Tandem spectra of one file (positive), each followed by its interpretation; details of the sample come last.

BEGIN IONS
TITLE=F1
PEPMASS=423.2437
99.008 11 C4H3O3+
101.022 5 C4H5O3+
113.133 16 C8H17+
114.136 3
180.982 20 C4H5O6S+
198.991 100 C4H7O7S+
199.994 2
200.988 4
217.001 10
END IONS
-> [M+H]+ of C20H38O7S; best candidate, uncertain: Docusate, CCCCC(CC)COC(=O)CC(C(=O)OCC(CC)CCCC)S(=O)(=O)O. Likely class: Fatty Acyls. Retention 372 s.
Candidates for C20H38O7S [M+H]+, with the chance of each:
Docusate, CCCCC(CC)COC(=O)CC(C(=O)OCC(CC)CCCC)S(=O)(=O)O: 0.65
CC(COC(=O)CC(C(=O)OCC(C)CC(C)(C)C)S(=O)(=O)O)CC(C)(C)C: 0.04
CC(C)CCCC(C)OC(=O)CC(C(=O)OC(C)CCCC(C)C)S(=O)(=O)O: 0.04
1,4-dioctoxy-1,4-dioxobutane-2-sulfonic acid, CCCCCCCCOC(=O)CC(C(=O)OCCCCCCCC)S(=O)(=O)O: 0.03
1,4-di(octan-3-yloxy)-1,4-dioxobutane-2-sulfonic acid, CCCCCC(CC)OC(=O)CC(C(=O)OC(CC)CCCCC)S(=O)(=O)O: 0.03
none of these: 0.21

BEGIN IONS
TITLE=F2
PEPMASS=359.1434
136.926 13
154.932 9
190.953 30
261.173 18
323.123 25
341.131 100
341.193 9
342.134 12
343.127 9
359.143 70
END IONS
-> Mass differences fit H2O to 341.131, 2 H2O to 323.123. Retention 328 s.

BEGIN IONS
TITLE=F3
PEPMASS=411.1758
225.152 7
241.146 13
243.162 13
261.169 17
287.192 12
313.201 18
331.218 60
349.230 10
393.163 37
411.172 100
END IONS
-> Mass differences fit H2O to 393.163, SO3 to 331.218, H3PO4 to 313.201. Ranked ion formulas (unconfirmed): C23H27N2O3S+, score 0.09. Retention 362 s.

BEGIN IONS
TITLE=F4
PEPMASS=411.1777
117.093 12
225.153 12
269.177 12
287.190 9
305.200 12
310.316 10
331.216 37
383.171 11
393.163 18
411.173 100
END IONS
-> Ranked ion formulas (unconfirmed): C20H31N2O3S2+, score 0.09. Retention 364 s.

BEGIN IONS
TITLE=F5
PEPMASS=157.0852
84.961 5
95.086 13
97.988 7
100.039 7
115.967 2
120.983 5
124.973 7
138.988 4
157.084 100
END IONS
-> Tentative composition C8H13O3+. This scan alone may not settle the call. Retention 160 s.

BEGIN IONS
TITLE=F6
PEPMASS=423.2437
99.006 21 C4H3O3+
113.130 35
180.982 20 C4H5O6S+
198.992 100 C4H7O7S+
199.989 10
216.999 13
322.306 13
341.266 72 C20H37O4+ (loss of H2O3S)
342.273 26
421.222 12
END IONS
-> [M+H]+ of C20H38O7S; best candidate, uncertain: Docusate, CCCCC(CC)COC(=O)CC(C(=O)OCC(CC)CCCC)S(=O)(=O)O. This scan alone may not settle the call. Retention 368 s.
Candidates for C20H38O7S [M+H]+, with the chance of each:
Docusate, CCCCC(CC)COC(=O)CC(C(=O)OCC(CC)CCCC)S(=O)(=O)O: 0.51
1,4-dioctoxy-1,4-dioxobutane-2-sulfonic acid, CCCCCCCCOC(=O)CC(C(=O)OCCCCCCCC)S(=O)(=O)O: 0.06
none of these: 0.43

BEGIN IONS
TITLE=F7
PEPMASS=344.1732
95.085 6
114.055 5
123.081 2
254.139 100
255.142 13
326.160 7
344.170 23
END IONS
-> Ranked ion formulas (unconfirmed): C16H26NO7+, score 0.61. If C16H26NO7+: fragments: 326.160 C16H24NO6+, 254.139 C13H20NO4+, 114.055 C5H8NO2+, 95.085 C7H11+. Retention 174 s.

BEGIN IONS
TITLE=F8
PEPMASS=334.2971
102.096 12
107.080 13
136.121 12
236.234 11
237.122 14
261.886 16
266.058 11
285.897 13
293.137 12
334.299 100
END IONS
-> Tentative composition C18H40NO4+. This scan alone may not settle the call. Retention 299 s.

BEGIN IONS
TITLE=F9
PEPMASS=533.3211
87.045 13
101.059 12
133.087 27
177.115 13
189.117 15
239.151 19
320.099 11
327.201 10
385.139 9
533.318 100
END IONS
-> Tentative composition C23H49O13+. This scan alone may not settle the call. Retention 165 s.

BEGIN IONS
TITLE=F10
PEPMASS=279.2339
81.070 9 C6H9+
95.088 19 C7H11+
109.101 10 C8H13+
123.119 11 C9H15+
137.133 12 C10H17+
151.146 5
209.154 6 C13H21O2+ (loss of C5H10)
223.169 8 C14H23O2+ (loss of C4H8)
261.222 5 C18H29O+ (loss of H2O)
279.234 100 C18H31O2+ (precursor)
END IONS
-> The ion is C18H31O2+. Likely class: Fatty Acyls. Retention 355 s.

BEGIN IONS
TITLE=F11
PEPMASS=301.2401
97.067 19 C6H9O+
103.039 42 C4H7O3+
122.105 18
135.116 18 C10H15+
171.135 21
191.181 48 C14H23+
209.191 43 C14H25O+ (loss of C3H8O3)
227.201 48 C14H27O2+ (loss of C3H6O2)
283.228 100 C17H31O3+ (loss of H2O)
301.237 71 C17H33O4+ (precursor)
END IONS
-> Probably MG 14:1, C17H32O4, as [M+H]+. Retention 361 s.

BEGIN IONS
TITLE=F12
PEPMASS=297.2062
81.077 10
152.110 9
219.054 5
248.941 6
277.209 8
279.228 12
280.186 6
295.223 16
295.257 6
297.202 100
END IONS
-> Tentative composition C15H30NaO4+. Another ion of the same compound would help confirm this. Retention 350 s.

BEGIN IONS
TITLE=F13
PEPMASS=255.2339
97.064 10 C6H9O+
121.101 19 C9H13+
129.091 14 C7H13O2+
153.128 16 C10H17O+
157.125 12
164.159 11
219.211 51 C16H27+ (loss of 2 H2O)
220.212 11
237.221 100 C16H29O+ (loss of H2O)
255.234 17 C16H31O2+ (precursor)
END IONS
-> Tentative composition C16H31O2+. Retention 358 s.
Candidates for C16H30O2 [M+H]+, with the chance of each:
5-Dodecyldihydro-2(3H)-furanone, CCCCCCCCCCCCC1CCC(=O)O1: 0.14
none of these: 0.86

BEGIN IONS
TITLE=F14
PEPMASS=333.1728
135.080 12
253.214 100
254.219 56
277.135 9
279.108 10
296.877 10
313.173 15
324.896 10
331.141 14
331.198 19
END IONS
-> Tentative composition C14H30NaO5S+. This scan alone may not settle the call. Retention 352 s.

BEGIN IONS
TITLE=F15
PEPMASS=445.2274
103.074 17 C5H11O2+
202.961 31 C4H4NaO6S+
203.961 12
220.972 100 C4H6NaO7S+
333.099 73 C12H22NaO7S+
334.114 24
363.311 39
364.317 16
443.202 44
445.223 84 C20H38NaO7S+ (precursor)
END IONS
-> [M+Na]+ of C20H38O7S; best candidate, uncertain: Docusate, CCCCC(CC)COC(=O)CC(C(=O)OCC(CC)CCCC)S(=O)(=O)O. Likely class: Fatty Acyls. This scan alone may not settle the call. Retention 368 s.
Candidates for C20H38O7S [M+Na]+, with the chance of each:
Docusate, CCCCC(CC)COC(=O)CC(C(=O)OCC(CC)CCCC)S(=O)(=O)O: 0.60
CCC(C)CC(C)(C)OC(=O)CC(C(=O)OC(C)(C)CC(C)CC)S(=O)(=O)O: 0.05
CCCCCC(C)(C)OC(=O)CC(C(=O)OC(C)(C)CCCCC)S(=O)(=O)O: 0.04
CCCC(C)C(CC)OC(=O)CC(C(=O)OC(CC)C(C)CCC)S(=O)(=O)O: 0.03
none of these: 0.28

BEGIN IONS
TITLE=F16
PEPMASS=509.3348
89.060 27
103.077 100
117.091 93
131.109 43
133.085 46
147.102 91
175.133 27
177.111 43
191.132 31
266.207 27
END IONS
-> Low-mass fragments fit 89.060 C4H9O2+. Possible markers: 89.060 (polyethylene glycol unit). Retention 321 s.

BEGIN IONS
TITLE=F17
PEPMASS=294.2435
99.080 17 C6H11O+
139.081 12
163.149 7 C12H19+
221.161 12
222.159 9
233.065 9
241.194 10 C18H25+ (loss of 2 H2O + NH3)
259.195 10
277.217 100 C18H29O2+ (loss of NH3)
278.219 5
END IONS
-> Tentative composition C18H32NO2+. Retention 366 s.

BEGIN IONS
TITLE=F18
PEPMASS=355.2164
107.071 100 C4H11O3+
108.072 8
187.028 40 C4H11O6S+
275.258 15 C16H35O3+ (loss of SO3)
276.276 8
304.938 7
310.213 8
331.223 10
353.199 11
355.220 8
END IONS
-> Likely 2-(2-dodecoxyethoxy)ethyl hydrogen sulfate, CCCCCCCCCCCCOCCOCCOS(=O)(=O)O or a close isomer (C16H34O6S, [M+H]+). Retention 361 s.
Candidates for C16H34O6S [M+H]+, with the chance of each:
2-(2-dodecoxyethoxy)ethyl hydrogen sulfate, CCCCCCCCCCCCOCCOCCOS(=O)(=O)O: 0.70
none of these: 0.30

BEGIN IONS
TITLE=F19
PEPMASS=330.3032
211.207 29 C14H27O+
228.230 19 C14H30NO+
252.905 14
264.270 24 C18H34N+ (loss of CH6O3)
265.278 15
294.279 100 C19H36NO+ (loss of 2 H2O)
295.285 33
296.286 15
312.291 33 C19H38NO2+ (loss of H2O)
330.302 23 C19H40NO3+ (precursor)
END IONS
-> Tentative composition C19H40NO3+. Retention 307 s.

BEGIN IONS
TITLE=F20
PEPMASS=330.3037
193.124 5
242.911 5
262.253 13 C18H32N+ (loss of CH8O3)
264.269 15 C18H34N+ (loss of CH6O3)
265.269 7
278.941 5
294.279 100 C19H36NO+ (loss of 2 H2O)
295.285 13
312.288 21 C19H38NO2+ (loss of H2O)
330.302 13 C19H40NO3+ (precursor)
END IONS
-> Tentative composition C19H40NO3+. Retention 301 s.

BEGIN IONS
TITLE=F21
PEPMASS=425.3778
322.310 100 C21H40NO+
323.315 27
324.320 3
425.374 16 C25H49N2O3+ (precursor)
END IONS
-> Tentatively CCCCCCCCC=CCCCCCCCC(=O)NCCC[N+](C)(C)CC(=O)[O-] or a related isomer (C25H48N2O3, [M+H]+). Retention 360 s.
Candidates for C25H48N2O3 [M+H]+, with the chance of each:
CCCCCCCCC=CCCCCCCCC(=O)NCCC[N+](C)(C)CC(=O)[O-]: 0.68
none of these: 0.32

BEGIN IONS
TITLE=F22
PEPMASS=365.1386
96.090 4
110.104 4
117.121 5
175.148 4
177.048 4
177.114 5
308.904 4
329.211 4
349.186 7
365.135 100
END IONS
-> Tentative composition C20H22NaO5+. Another ion of the same compound would help confirm this. Retention 366 s.

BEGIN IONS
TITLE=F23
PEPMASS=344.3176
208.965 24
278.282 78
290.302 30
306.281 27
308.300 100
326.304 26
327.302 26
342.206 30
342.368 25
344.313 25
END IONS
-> Tentative composition C20H42NO3+. Retention 324 s.

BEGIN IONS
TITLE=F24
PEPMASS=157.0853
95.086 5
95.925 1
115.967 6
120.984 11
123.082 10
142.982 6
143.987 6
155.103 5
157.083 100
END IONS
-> Likely inorganic or metal-containing ion. This scan alone may not settle the call. Retention 195 s.

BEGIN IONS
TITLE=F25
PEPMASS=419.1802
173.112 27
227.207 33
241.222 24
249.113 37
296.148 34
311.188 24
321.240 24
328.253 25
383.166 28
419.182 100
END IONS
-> Unassigned. Retention 370 s.

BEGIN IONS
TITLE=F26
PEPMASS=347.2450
95.084 8 C7H11+
111.047 9
129.056 37 C6H9O3+
147.061 21
183.150 8
183.175 29 C12H23O+
184.185 10
329.236 100 C18H33O5+ (loss of H2O)
330.239 19
347.242 11 C18H35O6+ (precursor)
END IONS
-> Ion C18H35O6+, likely [M+H]+ of C18H34O6; structure open. This scan alone may not settle the call. Retention 331 s.
Candidates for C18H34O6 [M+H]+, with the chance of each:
Sorbitan monolaurate, CCCCCCCCCCCC(=O)OCC(O)C1OCC(O)C1O: 0.35
none of these: 0.65

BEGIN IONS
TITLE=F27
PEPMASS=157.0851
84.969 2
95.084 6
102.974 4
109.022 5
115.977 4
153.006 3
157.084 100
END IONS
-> Tentative composition C8H13O3+. This scan alone may not settle the call. Retention 177 s.

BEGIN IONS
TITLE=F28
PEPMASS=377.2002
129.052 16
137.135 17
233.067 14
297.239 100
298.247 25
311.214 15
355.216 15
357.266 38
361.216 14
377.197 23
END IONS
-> Tentative composition C16H34NaO6S+. This scan alone may not settle the call. Much of the strong signal is not assigned to this ion. Retention 364 s.

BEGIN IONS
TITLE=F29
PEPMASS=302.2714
156.184 4
183.176 7 C12H23O+
236.239 12 C16H30N+ (loss of CH6O3)
249.217 7
266.249 100 C17H32NO+ (loss of 2 H2O)
267.255 10
267.301 4
284.258 15 C17H34NO2+ (loss of H2O)
285.260 12
302.270 24 C17H36NO3+ (precursor)
END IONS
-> Tentatively the lipid SPB 17:1;O3 (C17H35NO3, [M+H]+). Retention 275 s.

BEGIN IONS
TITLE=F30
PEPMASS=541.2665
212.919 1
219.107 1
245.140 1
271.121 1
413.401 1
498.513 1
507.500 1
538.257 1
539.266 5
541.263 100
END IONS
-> Tentative composition C22H46KO12+. Another ion of the same compound would help confirm this. Retention 168 s.

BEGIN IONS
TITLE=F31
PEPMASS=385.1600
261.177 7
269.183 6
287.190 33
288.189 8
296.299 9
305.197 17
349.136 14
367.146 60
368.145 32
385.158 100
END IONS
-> Mass differences fit H2O to 367.146, 2 H2O to 349.136. Retention 351 s.

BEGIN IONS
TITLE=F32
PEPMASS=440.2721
99.030 7
113.132 35 C8H17+
180.980 27 C4H5O6S+
198.989 100
217.003 9
227.194 8
311.122 11
374.176 8
419.169 8
438.362 9
END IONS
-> Tentative composition C20H42NO7S+. Another ion of the same compound would help confirm this. Retention 371 s.

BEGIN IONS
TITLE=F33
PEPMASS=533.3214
133.087 45 C6H13O3+
177.114 12 C8H17O4+
233.138 6 C11H21O5+
283.174 11 C12H27O7+
295.178 6 C13H27O7+
339.205 7 C15H31O8+
459.282 6 C20H43O11+ (loss of C3H6O2)
489.283 7
497.227 5
533.316 100 C23H49O13+ (precursor)
END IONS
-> Ion C23H49O13+, likely [M+H]+ of C23H48O13; structure open. This scan alone may not settle the call. Retention 163 s.

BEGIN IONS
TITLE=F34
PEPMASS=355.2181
89.058 8
107.039 4
107.071 100 C4H11O3+
108.076 7
187.025 12
275.259 15 C16H35O3+ (loss of SO3)
276.262 8
315.907 5
325.681 5
353.295 4
END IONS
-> Tentative composition C16H35O6S+. Another ion of the same compound would help confirm this. Retention 362 s.

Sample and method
Source: Homo sapiens
Instrument: maXis
Material: facial skin swab
Extract: ethanol-water 1:1
Method: C18 reverse phase, ESI positive, maXis
Clinical group: healthy
Dataset: Shiseido skin samples
Repository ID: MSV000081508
